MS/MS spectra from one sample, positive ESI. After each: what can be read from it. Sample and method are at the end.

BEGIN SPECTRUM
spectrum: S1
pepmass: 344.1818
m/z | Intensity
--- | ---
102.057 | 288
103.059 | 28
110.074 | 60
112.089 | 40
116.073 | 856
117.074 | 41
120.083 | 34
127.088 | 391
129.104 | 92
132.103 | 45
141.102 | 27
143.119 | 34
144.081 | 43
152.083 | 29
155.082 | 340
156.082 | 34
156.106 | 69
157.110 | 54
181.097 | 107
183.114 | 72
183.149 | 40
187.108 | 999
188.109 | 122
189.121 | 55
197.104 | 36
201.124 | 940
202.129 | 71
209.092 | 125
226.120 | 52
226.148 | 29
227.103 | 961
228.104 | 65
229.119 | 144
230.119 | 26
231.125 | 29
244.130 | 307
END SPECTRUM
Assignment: Ion formula probably C15H26N3O6+. tR 129 s.

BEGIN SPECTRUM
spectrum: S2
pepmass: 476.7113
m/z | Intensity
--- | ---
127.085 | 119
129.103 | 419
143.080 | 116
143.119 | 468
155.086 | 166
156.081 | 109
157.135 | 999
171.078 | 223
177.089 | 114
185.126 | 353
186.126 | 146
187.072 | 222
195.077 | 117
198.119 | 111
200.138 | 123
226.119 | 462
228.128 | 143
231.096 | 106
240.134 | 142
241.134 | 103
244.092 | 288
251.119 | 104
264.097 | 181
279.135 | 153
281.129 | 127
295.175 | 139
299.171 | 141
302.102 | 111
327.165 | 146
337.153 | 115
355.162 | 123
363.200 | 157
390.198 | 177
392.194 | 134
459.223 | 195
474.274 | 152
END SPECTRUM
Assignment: Fragments with one fitting formula: 155.086 C12H11+. No confident formula. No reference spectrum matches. tR 126 s.

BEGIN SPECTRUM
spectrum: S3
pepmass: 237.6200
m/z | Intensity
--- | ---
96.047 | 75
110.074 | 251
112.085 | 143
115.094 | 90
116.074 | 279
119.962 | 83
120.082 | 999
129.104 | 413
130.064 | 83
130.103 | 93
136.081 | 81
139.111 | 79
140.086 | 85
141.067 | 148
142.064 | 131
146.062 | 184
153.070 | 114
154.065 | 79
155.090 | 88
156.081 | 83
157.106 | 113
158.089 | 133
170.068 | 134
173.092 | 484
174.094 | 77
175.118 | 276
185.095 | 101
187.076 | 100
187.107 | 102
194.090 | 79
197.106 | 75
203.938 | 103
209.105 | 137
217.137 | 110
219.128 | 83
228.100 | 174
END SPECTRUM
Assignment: No confident formula. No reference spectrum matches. tR 139 s.

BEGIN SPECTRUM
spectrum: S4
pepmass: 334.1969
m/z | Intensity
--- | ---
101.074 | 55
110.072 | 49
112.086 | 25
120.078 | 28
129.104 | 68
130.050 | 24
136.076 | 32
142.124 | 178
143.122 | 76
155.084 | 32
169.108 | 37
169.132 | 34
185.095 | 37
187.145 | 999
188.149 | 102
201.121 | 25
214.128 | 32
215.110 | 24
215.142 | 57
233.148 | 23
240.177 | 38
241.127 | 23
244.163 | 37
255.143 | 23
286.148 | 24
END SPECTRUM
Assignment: Composition C14H28N3O6+; not identified further. This scan alone may not settle the call. tR 131 s.

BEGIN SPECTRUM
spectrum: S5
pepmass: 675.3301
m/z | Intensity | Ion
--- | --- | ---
112.088 | 16 | 
157.111 | 17 | 
199.109 | 10 | 
201.128 | 12 | C14H17O+
215.141 | 21 | C13H17N3+•
226.119 | 18 | C10H16N3O3+
227.104 | 43 | 
241.128 | 114 | 
242.133 | 18 | 
243.135 | 34 | 
252.098 | 14 | 
259.092 | 28 | 
269.123 | 92 | 
270.128 | 10 | 
277.103 | 10 | 
286.151 | 39 | C11H20N5O4+
340.185 | 16 | C16H26N3O5+
341.218 | 13 | 
371.244 | 12 | C21H31N4O2+
382.205 | 16 | 
399.229 | 15 | 
483.252 | 17 | 
500.291 | 15 | C19H42N5O10+ loss of C8H5N3O2
511.250 | 26 | 
512.246 | 11 | 
528.278 | 36 | 
529.268 | 38 | 
530.256 | 19 | 
546.289 | 104 | 
547.292 | 34 | 
640.298 | 10 | 
657.318 | 17 | C27H45N8O11+ loss of H2O
658.305 | 105 | C27H44N7O12+ loss of NH3
659.305 | 40 | 
660.319 | 13 | 
675.331 | 999 | C27H47N8O12+ (precursor)
END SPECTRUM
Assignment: Likely formula C27H46N8O12 ([M+H]+, ion C27H47N8O12+). tR 130 s.
Ranked candidates for C27H46N8O12 [M+H]+: CC(C)CC(NC(=O)C(CCC(=O)O)NC(=O)C(N)CCCN=C(N)N)C(=O)NC(CCC(=O)O)C(=O)NC(CCC(=O)O)C(=O)O: 16%; CCC(C)C(NC(=O)C(CCC(=O)O)NC(=O)C(N)CCCNC(=N)N)C(=O)NC(CCC(=O)O)C(=O)NC(CCC(=O)O)C(=O)O (in silico): 5%; something else: 79%

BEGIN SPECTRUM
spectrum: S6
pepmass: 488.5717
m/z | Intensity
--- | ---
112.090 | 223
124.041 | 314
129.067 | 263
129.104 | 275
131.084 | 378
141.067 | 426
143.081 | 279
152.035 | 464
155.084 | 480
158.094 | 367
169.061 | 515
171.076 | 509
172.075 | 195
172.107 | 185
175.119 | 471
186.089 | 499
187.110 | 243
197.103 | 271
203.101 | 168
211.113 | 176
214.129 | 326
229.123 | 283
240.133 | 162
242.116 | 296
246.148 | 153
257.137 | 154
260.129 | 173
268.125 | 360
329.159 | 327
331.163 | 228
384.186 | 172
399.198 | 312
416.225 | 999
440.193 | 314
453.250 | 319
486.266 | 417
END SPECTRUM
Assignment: Fragments with one fitting formula: 171.076 C7H11N2O3+. No confident formula. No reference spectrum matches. tR 135 s.

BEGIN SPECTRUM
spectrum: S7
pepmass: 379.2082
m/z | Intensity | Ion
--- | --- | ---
110.071 | 37 | C5H8N3+
112.089 | 46 | 
115.088 | 48 | 
127.090 | 22 | 
129.103 | 24 | C6H13N2O+
136.079 | 35 | 
140.082 | 66 | C6H10N3O+
152.083 | 30 | 
154.099 | 57 | 
155.082 | 53 | C7H11N2O2+
157.111 | 19 | 
166.056 | 56 | 
166.087 | 20 | 
169.110 | 107 | 
171.078 | 18 | 
175.118 | 19 | C6H15N4O2+
180.078 | 32 | 
185.164 | 43 | C10H21N2O+ loss of C7H6N4O3
187.117 | 18 | 
197.103 | 123 | C8H13N4O2+ loss of C9H14N2O2
214.133 | 51 | C13H16N3+ loss of C4H11N3O4
215.114 | 224 | 
216.116 | 23 | 
223.109 | 52 | C14H13N3+•
226.160 | 28 | 
232.141 | 386 | 
233.143 | 46 | 
265.125 | 22 | 
301.152 | 21 | 
303.134 | 51 | 
319.180 | 26 | 
320.158 | 32 | 
345.155 | 33 | 
362.181 | 336 | C17H24N5O4+ loss of NH3
363.185 | 61 | 
379.208 | 999 | C17H27N6O4+ (precursor)
END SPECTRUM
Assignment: Likely Arg-Gly-Phe, NC(N)=NCCCC(N)C(=O)NCC(=O)NC(Cc1ccccc1)C(=O)O or a close isomer (C17H26N6O4, [M+H]+). tR 136 s.
Ranked candidates for C17H26N6O4 [M+H]+: Arg-Gly-Phe, NC(N)=NCCCC(N)C(=O)NCC(=O)NC(Cc1ccccc1)C(=O)O: 71%; something else: 29%

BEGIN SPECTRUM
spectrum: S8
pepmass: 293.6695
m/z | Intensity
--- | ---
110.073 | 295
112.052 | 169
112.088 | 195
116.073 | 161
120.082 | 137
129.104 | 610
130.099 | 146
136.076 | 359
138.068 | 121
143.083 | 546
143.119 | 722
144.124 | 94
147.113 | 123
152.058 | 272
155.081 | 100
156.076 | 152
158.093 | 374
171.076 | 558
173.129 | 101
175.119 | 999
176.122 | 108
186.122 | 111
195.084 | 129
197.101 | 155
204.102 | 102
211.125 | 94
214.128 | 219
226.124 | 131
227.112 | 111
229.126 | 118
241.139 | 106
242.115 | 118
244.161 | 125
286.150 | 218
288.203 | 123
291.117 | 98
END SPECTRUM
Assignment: No confident formula. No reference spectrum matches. tR 125 s.

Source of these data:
Organism or sample type: Staphylococcus aureus
Acquired on: maXis
Preparation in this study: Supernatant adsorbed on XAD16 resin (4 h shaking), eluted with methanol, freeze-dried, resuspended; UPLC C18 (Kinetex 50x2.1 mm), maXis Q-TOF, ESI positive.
This injection: setting: anaerobic culture; medium: BHI liquid medium; treatment: monoculture; method: C18 reversed phase, ESI positive, maXis Q-TOF; strain: JE2; material: culture supernatant XAD16 extract
Study: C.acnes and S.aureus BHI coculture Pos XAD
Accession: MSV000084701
